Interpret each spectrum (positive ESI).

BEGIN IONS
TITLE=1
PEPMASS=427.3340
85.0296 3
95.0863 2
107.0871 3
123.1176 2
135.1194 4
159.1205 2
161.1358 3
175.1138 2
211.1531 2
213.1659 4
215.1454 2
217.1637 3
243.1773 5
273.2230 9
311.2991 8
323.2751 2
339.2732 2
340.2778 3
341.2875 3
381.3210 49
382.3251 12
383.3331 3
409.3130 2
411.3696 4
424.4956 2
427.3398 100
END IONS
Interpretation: Low-mass fragments fit 107.0871 C8H11+, 85.0296 C4H5O2+. No formula scored well. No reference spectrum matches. Eluted at 481 s.

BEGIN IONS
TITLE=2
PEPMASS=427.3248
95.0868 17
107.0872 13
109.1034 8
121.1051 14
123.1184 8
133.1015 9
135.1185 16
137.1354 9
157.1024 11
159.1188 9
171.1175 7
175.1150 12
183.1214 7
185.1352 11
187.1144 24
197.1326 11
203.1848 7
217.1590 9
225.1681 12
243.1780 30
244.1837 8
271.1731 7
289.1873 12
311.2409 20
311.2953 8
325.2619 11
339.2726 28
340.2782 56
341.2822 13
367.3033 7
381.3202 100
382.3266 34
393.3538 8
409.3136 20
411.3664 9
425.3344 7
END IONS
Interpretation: Best ion formula, uncertain: C28H43O3+. This scan alone may not settle the call. Eluted at 487 s.

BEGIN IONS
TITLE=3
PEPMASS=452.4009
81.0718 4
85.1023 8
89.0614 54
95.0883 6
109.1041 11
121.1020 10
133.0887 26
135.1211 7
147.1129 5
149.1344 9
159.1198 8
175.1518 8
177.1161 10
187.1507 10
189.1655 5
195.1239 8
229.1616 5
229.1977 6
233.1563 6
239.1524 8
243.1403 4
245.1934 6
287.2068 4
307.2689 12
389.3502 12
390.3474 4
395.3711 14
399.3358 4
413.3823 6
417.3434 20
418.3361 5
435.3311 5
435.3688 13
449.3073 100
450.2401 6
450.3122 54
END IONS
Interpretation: Low-mass fragments fit 121.1020 C9H13+, 89.0614 C4H9O2+, 85.1023 C6H13+. Possible markers: 89.0614 (polyethylene glycol unit). No formula scored well. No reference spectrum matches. Eluted at 489 s.

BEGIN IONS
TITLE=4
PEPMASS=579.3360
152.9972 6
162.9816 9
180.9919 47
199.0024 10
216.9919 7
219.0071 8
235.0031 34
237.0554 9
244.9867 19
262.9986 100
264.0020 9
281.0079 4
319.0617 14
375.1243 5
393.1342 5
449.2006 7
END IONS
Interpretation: Best ion formula, uncertain: C28H52O10P+. This scan alone may not settle the call. Eluted at 495 s.

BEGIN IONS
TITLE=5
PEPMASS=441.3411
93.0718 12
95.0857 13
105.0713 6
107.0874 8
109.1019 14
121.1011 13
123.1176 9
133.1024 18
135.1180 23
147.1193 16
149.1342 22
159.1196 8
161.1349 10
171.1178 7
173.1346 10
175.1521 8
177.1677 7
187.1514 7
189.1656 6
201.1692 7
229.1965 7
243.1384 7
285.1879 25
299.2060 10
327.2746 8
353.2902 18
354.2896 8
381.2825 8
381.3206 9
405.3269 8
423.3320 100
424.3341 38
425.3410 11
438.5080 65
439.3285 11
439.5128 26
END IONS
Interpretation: Composition C29H45O3+; not identified further. This scan alone may not settle the call. Eluted at 496 s.

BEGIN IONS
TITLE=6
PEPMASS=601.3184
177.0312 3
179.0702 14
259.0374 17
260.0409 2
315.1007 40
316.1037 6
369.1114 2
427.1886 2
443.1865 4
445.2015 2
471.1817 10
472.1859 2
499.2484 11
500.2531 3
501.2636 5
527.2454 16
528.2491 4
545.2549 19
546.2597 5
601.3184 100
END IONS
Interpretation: Best ion formula, uncertain: C28H51NaO10P+. This scan alone may not settle the call. Eluted at 497 s.

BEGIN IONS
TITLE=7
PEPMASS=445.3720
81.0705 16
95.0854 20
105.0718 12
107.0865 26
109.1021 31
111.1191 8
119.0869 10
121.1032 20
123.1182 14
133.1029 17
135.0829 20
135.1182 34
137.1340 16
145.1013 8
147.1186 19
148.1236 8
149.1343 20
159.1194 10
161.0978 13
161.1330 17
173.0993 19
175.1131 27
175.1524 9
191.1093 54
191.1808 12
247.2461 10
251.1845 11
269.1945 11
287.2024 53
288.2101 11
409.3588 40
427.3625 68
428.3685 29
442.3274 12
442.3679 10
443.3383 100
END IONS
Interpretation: Composition C29H49O3+; not identified further. This scan alone may not settle the call. (p = 0.91). Eluted at 500 s.
Peaks:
287.2024: C19H27O2+
191.1808: C14H23+
175.1131: C12H15O+
161.1330: C12H17+
161.0978: C11H13O+
149.1343: C11H17+
147.1186: C11H15+
145.1013: C11H13+
137.1340: C10H17+
135.1182: C10H15+
133.1029: C10H13+
123.1182: C9H15+
119.0869: C9H11+
109.1021: C8H13+
107.0865: C8H11+
95.0854: C7H11+
81.0705: C6H9+

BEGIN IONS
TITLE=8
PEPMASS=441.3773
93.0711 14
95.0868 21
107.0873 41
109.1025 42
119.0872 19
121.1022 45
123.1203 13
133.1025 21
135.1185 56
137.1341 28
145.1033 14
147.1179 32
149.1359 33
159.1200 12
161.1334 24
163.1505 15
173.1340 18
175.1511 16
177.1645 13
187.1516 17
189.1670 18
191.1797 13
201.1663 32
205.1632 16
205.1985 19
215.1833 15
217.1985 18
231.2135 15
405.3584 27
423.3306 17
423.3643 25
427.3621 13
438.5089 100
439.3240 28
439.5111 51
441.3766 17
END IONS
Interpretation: Best ion formula, uncertain: C30H49O2+. This scan alone may not settle the call. Eluted at 501 s.

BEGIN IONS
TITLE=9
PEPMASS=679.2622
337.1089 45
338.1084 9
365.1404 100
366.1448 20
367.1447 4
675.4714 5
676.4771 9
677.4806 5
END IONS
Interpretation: Candidate ion formulas, none certain: C33H43O15+ (80% of fragment height). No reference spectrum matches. Eluted at 502 s.

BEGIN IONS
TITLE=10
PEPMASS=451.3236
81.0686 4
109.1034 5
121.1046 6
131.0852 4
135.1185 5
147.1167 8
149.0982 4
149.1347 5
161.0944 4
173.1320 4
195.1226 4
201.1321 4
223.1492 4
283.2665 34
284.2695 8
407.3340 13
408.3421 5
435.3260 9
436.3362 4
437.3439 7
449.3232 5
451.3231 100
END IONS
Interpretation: Best ion formula, uncertain: C30H43O3+. This scan alone may not settle the call. (p = 0.71). Eluted at 507 s.
Peaks:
451.3231: precursor
407.3340: C29H43O+ loss of CO2
283.2665: C18H35O2+
223.1492: C17H19+
173.1320: C13H17+
161.0944: C11H13O+
147.1167: C11H15+
135.1185: C10H15+
131.0852: C10H11+
81.0686: C6H9+

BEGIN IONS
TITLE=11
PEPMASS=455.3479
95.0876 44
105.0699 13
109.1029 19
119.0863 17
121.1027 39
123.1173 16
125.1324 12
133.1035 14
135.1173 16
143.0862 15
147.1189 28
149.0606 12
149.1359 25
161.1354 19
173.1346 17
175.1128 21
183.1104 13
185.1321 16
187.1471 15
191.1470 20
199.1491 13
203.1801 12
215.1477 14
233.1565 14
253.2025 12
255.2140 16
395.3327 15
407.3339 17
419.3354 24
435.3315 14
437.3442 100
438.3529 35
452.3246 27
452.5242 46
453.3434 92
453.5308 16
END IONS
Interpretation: Low-mass fragments fit 143.0862 C11H11+, 135.1173 C10H15+, 125.1324 C9H17+, 123.1173 C9H15+, 121.1027 C9H13+, 119.0863 C9H11+, 109.1029 C8H13+. No formula scored well. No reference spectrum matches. Eluted at 508 s.

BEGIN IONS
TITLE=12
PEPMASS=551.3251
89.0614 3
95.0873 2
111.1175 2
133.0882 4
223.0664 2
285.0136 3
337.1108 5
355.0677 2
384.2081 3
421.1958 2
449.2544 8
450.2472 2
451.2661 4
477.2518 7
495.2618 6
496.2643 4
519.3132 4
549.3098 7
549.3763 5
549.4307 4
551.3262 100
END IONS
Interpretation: C33H44FN2O4+; most likely C33H43FN2O4 as [M+H]+. No structure assigned. This scan alone may not settle the call. (p = 0.70). Eluted at 508 s.
Peaks:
551.3262: precursor
495.2618: C29H36FN2O4+ loss of C4H8
477.2518: C29H34FN2O3+ loss of C4H10O
421.1958: C25H26FN2O3+
223.0664: C14H8FN2+
111.1175: C8H15+
95.0873: C7H11+
Ranked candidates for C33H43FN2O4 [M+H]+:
Cc1nc2c(cc(C3CCC(C)(C)CC3)n2C)c(-c2cc(F)c3c(c2C)CCCO3)c1C(OC(C)(C)C)C(=O)O, p=0.27
something else, p=0.73

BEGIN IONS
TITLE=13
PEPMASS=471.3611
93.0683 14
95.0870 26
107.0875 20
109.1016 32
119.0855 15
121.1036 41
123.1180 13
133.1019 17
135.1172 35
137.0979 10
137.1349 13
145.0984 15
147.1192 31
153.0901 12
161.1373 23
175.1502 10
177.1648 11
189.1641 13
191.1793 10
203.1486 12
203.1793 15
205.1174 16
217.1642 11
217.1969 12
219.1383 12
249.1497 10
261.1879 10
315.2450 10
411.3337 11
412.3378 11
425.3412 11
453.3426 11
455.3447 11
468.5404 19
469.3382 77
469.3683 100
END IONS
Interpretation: Low-mass fragments fit 137.0979 C9H13O+, 135.1172 C10H15+, 133.1019 C10H13+, 123.1180 C9H15+, 109.1016 C8H13+, 95.0870 C7H11+. No formula scored well. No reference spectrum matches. Eluted at 512 s.

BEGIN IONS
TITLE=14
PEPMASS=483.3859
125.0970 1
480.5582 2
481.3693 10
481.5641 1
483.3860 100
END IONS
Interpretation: Best ion formula, uncertain: C30H52NaO3+. This scan alone may not settle the call. Eluted at 518 s.

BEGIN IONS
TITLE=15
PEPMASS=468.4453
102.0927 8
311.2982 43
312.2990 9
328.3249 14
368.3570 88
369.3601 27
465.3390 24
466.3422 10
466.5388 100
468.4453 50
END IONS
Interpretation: Best ion formula, uncertain: C29H58NO3+. This scan alone may not settle the call. Some main peaks are unassigned, so the spectrum may be mixed. Eluted at 519 s.

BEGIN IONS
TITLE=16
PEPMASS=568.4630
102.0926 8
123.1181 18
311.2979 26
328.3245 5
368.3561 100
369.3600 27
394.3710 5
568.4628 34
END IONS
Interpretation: C33H62NO6+; most likely C33H61NO6 as [M+H]+. No structure assigned. (p = 0.88). Eluted at 521 s.
Peaks:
568.4628: precursor
394.3710: C25H48NO2+
368.3561: C23H46NO2+
328.3245: C20H42NO2+
311.2979: C20H39O2+
123.1181: C9H15+
102.0926: C5H12NO+
Ranked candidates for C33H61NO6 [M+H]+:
CCCCCCCCCCCCCCCCCC(=O)OCCN1C(C)(C)CC(OC(=O)CCC(=O)O)CC1(C)C (in silico), p=0.22
something else, p=0.78

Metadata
Organism or sample type: Homo sapiens
Acquired on: maXis
Preparation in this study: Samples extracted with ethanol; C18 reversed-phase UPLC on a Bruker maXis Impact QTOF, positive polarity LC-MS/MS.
Method: C18 RP-UPLC maXis Impact positive mode
Material: oral cavity swab
Clinical group: healthy late preterm infant
Keywords: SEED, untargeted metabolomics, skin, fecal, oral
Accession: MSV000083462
